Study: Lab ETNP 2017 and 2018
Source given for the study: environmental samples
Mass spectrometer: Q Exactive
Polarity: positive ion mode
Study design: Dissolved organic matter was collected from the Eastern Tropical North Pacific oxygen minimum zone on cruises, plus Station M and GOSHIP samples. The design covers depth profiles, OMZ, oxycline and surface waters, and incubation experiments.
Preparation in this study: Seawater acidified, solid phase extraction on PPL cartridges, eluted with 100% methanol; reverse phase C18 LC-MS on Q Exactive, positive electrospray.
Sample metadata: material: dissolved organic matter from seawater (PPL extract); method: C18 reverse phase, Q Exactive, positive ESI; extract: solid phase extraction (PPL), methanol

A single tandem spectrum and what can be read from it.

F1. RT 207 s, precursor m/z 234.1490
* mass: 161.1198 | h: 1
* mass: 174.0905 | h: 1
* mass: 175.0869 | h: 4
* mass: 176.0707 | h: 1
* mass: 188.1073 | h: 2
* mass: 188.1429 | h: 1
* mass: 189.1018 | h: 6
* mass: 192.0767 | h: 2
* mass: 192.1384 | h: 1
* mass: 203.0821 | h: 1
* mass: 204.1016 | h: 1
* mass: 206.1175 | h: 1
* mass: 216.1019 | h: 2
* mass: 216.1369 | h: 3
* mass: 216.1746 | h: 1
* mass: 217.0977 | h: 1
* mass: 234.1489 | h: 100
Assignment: Tentative composition C14H20NO2+.
